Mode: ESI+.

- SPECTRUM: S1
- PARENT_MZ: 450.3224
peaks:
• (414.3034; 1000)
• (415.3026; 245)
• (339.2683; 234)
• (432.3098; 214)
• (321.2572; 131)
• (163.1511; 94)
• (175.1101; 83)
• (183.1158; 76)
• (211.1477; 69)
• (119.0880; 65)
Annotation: Composition C26H44NO5+; not identified further. RT 4.7 min.

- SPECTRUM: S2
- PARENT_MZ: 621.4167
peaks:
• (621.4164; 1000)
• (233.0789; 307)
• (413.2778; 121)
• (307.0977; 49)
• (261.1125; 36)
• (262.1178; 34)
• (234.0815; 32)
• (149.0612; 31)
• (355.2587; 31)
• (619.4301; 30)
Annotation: Tentatively PPG (10), CC(O)COC(C)COC(C)COC(C)COC(C)COC(C)COC(C)COC(C)COC(C)COC(C)CO or a related isomer (C30H62O11, [M+Na]+). This ion alone may not settle the call. (p = 0.63). RT 4.9 min.

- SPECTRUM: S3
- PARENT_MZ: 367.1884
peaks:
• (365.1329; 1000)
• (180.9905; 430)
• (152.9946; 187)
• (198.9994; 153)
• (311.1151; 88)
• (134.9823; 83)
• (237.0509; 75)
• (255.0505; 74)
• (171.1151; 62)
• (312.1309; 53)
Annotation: Best ion formula, uncertain: C16H32O7P+. A better scan would help confirm this. RT 5.0 min.

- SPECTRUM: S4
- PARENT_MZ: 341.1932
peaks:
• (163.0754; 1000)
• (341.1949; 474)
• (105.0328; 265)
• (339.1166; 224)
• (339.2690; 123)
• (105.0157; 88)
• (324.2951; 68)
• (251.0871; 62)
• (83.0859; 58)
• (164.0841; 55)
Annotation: Best ion formula, uncertain: C14H25N6O4+. (p = 0.58). RT 5.0 min.
Chance of each structure for C14H24N6O4 [M+H]+: Nc1nc(NCCOCCO)nc(NC2CCCCC2)c1[N+](=O)[O-] 0.39 | not listed 0.61

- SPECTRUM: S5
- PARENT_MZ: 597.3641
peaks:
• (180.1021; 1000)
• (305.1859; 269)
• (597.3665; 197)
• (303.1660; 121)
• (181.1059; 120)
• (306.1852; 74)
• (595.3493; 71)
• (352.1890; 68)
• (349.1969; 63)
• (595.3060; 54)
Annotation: [M+H]+ of C33H48N4O6; best candidate, uncertain: Stercobilinogen, CCC1C(=O)NC(Cc2[nH]c(Cc3[nH]c(CC4NC(=O)C(C)C4CC)c(C)c3CCC(=O)O)c(CCC(=O)O)c2C)C1C. Likely class: Tetrapyrroles and derivatives. (p = 0.51). RT 4.7 min.
Chance of each structure for C33H48N4O6 [M+H]+: Stercobilinogen, CCC1C(=O)NC(Cc2[nH]c(Cc3[nH]c(CC4NC(=O)C(C)C4CC)c(C)c3CCC(=O)O)c(CCC(=O)O)c2C)C1C 0.51 | not listed 0.49

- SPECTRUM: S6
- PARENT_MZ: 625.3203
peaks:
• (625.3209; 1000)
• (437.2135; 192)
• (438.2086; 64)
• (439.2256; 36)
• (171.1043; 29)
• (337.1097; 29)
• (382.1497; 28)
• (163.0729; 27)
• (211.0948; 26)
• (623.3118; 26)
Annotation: Best ion formula, uncertain: C30H50NaO12+. A better scan would help confirm this. (p = 0.80). RT 5.1 min.

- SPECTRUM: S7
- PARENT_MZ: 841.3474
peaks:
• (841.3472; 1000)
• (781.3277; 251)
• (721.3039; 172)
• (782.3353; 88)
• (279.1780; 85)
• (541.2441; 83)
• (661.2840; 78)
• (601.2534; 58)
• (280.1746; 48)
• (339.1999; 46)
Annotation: Losses from the precursor: C2H4O2 to 781.3277, C6H12O6 to 661.2840. Best ion formula, uncertain: C38H58NaO19+. (p = 0.53). RT 5.0 min.

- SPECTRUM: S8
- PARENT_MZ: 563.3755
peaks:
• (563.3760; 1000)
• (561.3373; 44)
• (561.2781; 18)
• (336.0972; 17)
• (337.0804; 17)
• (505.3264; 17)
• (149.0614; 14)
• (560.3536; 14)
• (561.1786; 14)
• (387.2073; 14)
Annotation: Composition C27H56NaO10+; not identified further. This ion alone may not settle the call. RT 4.6 min.

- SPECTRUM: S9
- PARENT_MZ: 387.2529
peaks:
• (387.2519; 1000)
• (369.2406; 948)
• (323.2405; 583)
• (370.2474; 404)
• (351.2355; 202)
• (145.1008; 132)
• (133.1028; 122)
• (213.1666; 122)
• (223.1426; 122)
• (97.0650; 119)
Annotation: Composition C24H35O4+; not identified further. RT 4.6 min.

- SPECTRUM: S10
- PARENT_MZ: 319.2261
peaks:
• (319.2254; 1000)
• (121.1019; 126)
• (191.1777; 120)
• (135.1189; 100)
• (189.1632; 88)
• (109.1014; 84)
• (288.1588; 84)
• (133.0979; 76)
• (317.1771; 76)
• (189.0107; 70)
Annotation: Best ion formula, uncertain: C20H31O3+. RT 4.7 min.

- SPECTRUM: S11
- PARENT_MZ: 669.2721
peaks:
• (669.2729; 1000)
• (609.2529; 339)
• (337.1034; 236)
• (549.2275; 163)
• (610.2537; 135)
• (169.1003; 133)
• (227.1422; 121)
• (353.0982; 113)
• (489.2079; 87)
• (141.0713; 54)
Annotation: Losses from the precursor: C6H12O6 to 489.2079. Best ion formula, uncertain: C30H46NaO15+. A better scan would help confirm this. (p = 0.81). RT 4.6 min.

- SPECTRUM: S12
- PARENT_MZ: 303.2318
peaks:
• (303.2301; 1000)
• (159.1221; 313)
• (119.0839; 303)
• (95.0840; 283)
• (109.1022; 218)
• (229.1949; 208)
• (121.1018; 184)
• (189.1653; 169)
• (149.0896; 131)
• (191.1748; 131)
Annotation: Composition C20H31O2+; not identified further. RT 4.8 min.

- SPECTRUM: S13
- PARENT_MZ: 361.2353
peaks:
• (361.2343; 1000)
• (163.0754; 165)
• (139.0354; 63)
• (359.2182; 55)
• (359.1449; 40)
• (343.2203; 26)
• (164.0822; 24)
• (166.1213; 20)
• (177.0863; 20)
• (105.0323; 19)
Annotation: Best ion formula, uncertain: C20H34NaO4+. A better scan would help confirm this. RT 4.8 min.

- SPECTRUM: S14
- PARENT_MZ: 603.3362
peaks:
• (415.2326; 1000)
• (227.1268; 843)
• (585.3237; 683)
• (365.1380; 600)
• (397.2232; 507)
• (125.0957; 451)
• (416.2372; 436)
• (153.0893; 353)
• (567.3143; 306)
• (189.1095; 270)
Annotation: Losses from the precursor: H2O to 585.3237, 2 H2O to 567.3143. Composition C30H51O12+; not identified further. A better scan would help confirm this. RT 5.1 min.

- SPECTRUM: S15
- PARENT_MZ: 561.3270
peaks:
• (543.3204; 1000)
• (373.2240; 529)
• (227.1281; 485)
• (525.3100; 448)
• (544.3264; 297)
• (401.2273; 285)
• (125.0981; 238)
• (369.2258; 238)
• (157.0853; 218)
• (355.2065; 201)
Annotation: Best ion formula, uncertain: C28H49O11+. A better scan would help confirm this. RT 4.8 min.

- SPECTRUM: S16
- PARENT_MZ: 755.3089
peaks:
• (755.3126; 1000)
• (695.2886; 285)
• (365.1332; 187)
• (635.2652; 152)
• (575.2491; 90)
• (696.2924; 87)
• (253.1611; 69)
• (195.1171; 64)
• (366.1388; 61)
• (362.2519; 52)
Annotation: Losses from the precursor: C2H4O2 to 695.2886. Best ion formula, uncertain: C34H52NaO17+. (p = 0.80). RT 4.8 min.

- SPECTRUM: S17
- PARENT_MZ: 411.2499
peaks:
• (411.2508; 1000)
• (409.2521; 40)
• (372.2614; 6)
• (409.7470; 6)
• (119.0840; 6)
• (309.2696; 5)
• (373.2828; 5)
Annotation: Best ion formula, uncertain: C24H36NaO4+. A better scan would help confirm this. RT 5.0 min.

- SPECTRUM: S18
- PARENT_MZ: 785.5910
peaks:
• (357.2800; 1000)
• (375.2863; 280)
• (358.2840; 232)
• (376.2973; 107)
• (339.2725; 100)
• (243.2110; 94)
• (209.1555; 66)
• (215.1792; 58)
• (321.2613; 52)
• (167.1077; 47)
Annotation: Composition C48H81O8+; not identified further. A better scan would help confirm this. (p = 0.96). RT 4.9 min.

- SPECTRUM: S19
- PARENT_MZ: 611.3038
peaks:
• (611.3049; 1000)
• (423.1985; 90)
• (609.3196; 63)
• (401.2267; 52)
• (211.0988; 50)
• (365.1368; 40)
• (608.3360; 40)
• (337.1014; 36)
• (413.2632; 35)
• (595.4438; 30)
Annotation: Composition C29H48NaO12+; not identified further. A better scan would help confirm this. RT 4.9 min.

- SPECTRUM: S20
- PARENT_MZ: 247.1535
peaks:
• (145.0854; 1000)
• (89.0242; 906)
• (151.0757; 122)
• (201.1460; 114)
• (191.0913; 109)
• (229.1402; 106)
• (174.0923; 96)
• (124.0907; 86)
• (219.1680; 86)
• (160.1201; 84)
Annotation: Losses from the precursor: C4H8 to 191.0913. Likely formula C12H22O5 ([M+H]+, ion C12H23O5+). (p = 0.79). RT 4.7 min.
Chance of each structure for C12H22O5 [M+H]+: butyl 2-(2-butoxy-2-oxoethoxy)acetate, CCCCOC(=O)COCC(=O)OCCCC 0.22 | dibutyl (s)-malate, CCCCOC(=O)CC(O)C(=O)OCCCC 0.05 | not listed 0.73

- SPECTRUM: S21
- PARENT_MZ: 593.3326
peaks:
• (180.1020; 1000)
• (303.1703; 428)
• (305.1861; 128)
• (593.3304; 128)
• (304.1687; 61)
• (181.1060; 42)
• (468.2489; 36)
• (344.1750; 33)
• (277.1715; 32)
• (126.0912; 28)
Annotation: [M+H]+ of C33H44N4O6; best candidate, uncertain: Urobilinogen, CCC1=C(C)C(Cc2[nH]c(Cc3[nH]c(CC4NC(=O)C(C)=C4CC)c(C)c3CCC(=O)O)c(CCC(=O)O)c2C)NC1=O. Likely class: Tetrapyrroles and derivatives. (p = 0.61). RT 4.7 min.
Chance of each structure for C33H44N4O6 [M+H]+: Urobilinogen, CCC1=C(C)C(Cc2[nH]c(Cc3[nH]c(CC4NC(=O)C(C)=C4CC)c(C)c3CCC(=O)O)c(CCC(=O)O)c2C)NC1=O 0.61 | CCC1=C(C)C(Cc2[nH]c(Cc3[nH]c(CC4NC(=O)C(CC)=C4C)c(C)c3CCC(=O)O)c(CCC(=O)O)c2C)NC1=O 0.06 | not listed 0.33

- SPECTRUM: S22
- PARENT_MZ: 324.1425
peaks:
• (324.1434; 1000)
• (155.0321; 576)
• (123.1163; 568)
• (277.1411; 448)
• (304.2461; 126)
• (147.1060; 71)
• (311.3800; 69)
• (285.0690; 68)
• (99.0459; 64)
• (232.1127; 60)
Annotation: Fragments with one fitting formula: 123.1163 C9H15+. No formula scored well. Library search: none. RT 5.1 min.

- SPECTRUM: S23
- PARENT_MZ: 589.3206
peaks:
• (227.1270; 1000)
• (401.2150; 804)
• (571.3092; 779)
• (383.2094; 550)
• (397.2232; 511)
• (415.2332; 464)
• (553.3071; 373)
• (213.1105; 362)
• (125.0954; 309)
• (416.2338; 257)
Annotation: Losses from the precursor: H2O to 571.3092. Composition C29H49O12+; not identified further. A better scan would help confirm this. RT 4.9 min.

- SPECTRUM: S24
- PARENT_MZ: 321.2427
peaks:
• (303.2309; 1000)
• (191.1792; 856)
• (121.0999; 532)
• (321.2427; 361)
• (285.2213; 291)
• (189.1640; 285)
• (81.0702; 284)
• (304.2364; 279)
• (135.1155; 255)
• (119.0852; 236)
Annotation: Losses from the precursor: H2O to 303.2309, 2 H2O to 285.2213. Likely formula C20H32O3 ([M+H]+, ion C20H33O3+). (p = 0.80). RT 4.8 min.

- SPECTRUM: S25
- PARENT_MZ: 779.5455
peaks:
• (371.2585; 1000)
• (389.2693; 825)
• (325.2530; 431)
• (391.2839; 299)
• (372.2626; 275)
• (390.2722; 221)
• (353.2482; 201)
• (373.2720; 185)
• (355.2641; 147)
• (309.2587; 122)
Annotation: No formula scored well. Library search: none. RT 5.0 min.

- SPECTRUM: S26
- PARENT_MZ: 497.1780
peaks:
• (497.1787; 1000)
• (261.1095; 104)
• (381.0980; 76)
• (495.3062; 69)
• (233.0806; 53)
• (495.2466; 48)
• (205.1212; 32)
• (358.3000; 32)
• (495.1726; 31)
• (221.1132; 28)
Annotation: Best ion formula, uncertain: C25H30NaO9+. A better scan would help confirm this. RT 4.9 min.

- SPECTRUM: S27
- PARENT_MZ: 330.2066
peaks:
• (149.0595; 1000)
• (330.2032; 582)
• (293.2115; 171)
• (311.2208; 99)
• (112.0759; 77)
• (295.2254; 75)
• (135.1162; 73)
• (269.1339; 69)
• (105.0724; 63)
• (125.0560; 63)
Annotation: Fragments with one fitting formula: 135.1162 C10H15+, 112.0759 C6H10NO+. Tentative formulas, best first: C20H28NO3+, score 0.21. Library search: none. RT 4.7 min.

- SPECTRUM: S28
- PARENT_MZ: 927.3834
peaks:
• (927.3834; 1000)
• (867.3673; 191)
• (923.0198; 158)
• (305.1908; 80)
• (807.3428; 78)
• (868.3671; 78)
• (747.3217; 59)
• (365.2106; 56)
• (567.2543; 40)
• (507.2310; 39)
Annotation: Losses from the precursor: C6H12O6 to 747.3217. No formula scored well. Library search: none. RT 5.1 min.

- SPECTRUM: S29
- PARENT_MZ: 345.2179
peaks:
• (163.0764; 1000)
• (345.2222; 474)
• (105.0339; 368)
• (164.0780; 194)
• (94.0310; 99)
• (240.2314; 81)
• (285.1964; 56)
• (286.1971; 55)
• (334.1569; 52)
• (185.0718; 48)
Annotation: Best ion formula, uncertain: C20H29N2O3+. A better scan would help confirm this. RT 4.7 min.

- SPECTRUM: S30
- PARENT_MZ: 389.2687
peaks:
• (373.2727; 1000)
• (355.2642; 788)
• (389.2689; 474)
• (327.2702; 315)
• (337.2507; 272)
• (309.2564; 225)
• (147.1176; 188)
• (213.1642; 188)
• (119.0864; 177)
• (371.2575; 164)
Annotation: Losses from the precursor: H2O to 371.2575. Best ion formula, uncertain: C24H37O4+. RT 4.8 min.

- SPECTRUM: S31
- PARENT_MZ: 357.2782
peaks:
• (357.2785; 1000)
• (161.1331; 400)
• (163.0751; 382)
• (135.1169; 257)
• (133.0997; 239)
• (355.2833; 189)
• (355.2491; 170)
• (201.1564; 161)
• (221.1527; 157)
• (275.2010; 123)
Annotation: Best ion formula, uncertain: C24H37O2+. RT 4.7 min.

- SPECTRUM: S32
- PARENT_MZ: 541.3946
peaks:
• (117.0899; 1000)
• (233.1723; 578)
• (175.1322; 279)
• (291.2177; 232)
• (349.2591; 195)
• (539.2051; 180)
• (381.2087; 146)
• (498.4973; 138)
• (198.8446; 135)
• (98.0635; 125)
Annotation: [M+H]+ of C27H56O10, probably PPG (9), CC(O)COC(C)COC(C)COC(C)COC(C)COC(C)COC(C)COC(C)COC(C)CO. RT 4.6 min.

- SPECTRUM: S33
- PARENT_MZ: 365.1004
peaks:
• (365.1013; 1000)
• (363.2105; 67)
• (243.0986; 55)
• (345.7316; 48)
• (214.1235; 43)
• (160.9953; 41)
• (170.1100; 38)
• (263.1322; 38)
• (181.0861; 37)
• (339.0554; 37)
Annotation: Best ion formula, uncertain: C19H18NaO6+. A better scan would help confirm this. RT 5.0 min.

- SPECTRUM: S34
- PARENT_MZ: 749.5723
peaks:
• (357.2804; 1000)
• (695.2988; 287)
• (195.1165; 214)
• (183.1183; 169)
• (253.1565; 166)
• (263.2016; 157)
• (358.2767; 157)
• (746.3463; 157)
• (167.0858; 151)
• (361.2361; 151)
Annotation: Best ion formula, uncertain: C48H77O6+. RT 4.9 min.

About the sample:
Sample origin: Homo sapiens
Instrument: maXis
Run details: material: feces
Dataset: Danone fermentation study
